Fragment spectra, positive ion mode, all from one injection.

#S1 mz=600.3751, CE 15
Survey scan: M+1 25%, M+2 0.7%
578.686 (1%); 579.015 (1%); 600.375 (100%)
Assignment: Likely multiply charged ion. Another ion of the same compound would help confirm this. Confidence 0.90. Elutes at 502 s.

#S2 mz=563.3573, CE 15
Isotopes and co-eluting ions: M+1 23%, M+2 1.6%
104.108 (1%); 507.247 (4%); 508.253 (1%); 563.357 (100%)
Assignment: Likely multiply charged ion. Another ion of the same compound would help confirm this. Confidence 0.90. Elutes at 514 s.

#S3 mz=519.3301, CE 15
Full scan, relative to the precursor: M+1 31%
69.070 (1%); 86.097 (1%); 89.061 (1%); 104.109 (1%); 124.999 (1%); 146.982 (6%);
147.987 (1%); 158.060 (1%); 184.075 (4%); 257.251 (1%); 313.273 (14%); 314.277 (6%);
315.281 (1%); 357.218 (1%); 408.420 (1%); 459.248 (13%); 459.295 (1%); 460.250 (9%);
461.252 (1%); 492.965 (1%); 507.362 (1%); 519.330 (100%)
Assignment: Ion formula probably C30H47O7+. This spectrum alone may not be enough to confirm it. Elutes at 525 s.

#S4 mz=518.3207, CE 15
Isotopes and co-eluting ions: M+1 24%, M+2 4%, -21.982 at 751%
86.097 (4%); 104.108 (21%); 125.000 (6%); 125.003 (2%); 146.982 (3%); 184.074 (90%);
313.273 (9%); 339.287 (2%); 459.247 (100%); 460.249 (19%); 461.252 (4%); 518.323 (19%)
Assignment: Composition C24H50NNaO7P+; not identified further. Elutes at 536 s.

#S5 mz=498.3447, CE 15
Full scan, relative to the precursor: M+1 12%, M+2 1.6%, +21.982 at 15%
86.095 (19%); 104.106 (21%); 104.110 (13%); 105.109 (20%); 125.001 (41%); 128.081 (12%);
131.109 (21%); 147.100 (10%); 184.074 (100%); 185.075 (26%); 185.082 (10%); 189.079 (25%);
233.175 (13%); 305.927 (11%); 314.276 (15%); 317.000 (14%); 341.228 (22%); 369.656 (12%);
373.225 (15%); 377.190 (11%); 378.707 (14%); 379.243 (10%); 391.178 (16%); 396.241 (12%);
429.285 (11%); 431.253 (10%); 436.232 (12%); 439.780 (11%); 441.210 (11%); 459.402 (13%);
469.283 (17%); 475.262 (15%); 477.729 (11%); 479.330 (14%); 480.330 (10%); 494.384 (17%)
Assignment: Ion formula probably C24H51NO7P+. The selected precursor is its M+2 isotope peak. Elutes at 538 s.

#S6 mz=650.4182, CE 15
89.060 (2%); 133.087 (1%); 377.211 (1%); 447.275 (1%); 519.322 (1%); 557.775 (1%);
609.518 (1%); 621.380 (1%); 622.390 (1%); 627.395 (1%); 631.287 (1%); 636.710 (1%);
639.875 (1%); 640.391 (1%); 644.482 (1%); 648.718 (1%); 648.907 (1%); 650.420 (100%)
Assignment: Likely multiply charged ion. Another ion of the same compound would help confirm this. Confidence 0.90. The spectrum may be mixed. Elutes at 551 s.

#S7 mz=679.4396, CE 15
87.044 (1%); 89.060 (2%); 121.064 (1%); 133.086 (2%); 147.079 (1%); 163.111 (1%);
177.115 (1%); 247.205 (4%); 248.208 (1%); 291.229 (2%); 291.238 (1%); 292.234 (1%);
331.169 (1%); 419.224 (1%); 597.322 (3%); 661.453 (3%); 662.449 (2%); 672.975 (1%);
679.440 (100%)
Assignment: Likely multiply charged ion. Another ion of the same compound would help confirm this. Confidence 0.90. The spectrum may be mixed. Elutes at 554 s.

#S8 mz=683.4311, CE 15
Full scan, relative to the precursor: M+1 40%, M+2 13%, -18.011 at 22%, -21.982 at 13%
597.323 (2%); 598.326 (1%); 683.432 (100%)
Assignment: Ion formula probably C35H64NaO11+. Another ion of the same compound would help confirm this. Elutes at 555 s.

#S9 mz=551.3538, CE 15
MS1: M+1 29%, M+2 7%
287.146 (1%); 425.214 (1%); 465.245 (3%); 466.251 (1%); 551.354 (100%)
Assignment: Composition C29H52NaO8+; not identified further. This scan alone may not settle the call. Elutes at 558 s.

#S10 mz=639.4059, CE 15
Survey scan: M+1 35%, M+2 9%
89.060 (1%) C4H9O2+; 199.095 (1%) C8H16NaO4+; 287.144 (1%); 553.292 (1%); 639.406 (100%) C33H60NaO10+ precursor
Assignment: Ion formula probably C33H60NaO10+. This scan alone may not settle the call. Confidence 0.70. Elutes at 559 s.

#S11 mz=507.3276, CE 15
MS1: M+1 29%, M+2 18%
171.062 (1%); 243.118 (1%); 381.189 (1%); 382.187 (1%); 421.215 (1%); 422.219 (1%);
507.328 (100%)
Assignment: Ion formula probably C27H48NaO7+. Elutes at 560 s.

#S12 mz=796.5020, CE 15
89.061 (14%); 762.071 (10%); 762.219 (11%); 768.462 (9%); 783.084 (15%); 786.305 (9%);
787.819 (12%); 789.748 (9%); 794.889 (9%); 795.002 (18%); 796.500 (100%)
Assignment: Likely multiply charged ion. Another ion of the same compound would help confirm this. Confidence 0.90. The spectrum may be mixed. Elutes at 580 s.

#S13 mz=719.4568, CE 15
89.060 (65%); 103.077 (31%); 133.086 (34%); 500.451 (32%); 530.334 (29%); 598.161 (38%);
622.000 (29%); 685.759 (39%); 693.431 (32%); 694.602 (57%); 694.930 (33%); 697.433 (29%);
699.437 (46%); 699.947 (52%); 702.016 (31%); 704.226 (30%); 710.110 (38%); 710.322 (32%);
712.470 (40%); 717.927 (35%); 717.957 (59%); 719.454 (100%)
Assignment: Likely multiply charged ion. Another ion of the same compound would help confirm this. Confidence 0.90. The spectrum may be mixed. Elutes at 581 s.

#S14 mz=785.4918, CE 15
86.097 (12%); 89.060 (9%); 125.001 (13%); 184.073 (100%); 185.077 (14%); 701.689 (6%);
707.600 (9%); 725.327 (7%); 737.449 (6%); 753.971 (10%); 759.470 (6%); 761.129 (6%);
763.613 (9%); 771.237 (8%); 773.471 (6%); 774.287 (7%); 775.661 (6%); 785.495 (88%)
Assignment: No confident formula. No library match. The spectrum may be mixed. Elutes at 594 s.

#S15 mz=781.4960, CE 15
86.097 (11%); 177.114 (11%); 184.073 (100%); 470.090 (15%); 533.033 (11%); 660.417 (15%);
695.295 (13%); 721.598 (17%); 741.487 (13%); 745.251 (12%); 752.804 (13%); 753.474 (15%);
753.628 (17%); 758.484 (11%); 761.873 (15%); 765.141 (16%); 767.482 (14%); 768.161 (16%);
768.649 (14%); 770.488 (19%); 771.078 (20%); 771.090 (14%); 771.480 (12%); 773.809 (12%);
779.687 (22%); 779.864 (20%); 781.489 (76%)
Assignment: No confident formula. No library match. The spectrum may be mixed. Elutes at 619 s.

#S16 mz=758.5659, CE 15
86.097 (10%) C5H12N+; 125.000 (6%) C2H6O4P+; 184.073 (100%) C5H15NO4P+; 185.076 (8%); 719.453 (3%); 731.340 (2%);
758.566 (25%) C42H81NO8P+ precursor
Assignment: Lipid PC 34:2 (C42H80NO8P, [M+H]+); chains and positions are not fixed. This scan alone may not settle the call. Confidence 0.92. The spectrum may be mixed. Elutes at 625 s.

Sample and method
Mass spectrometer: Waters SYNAPT G2-S
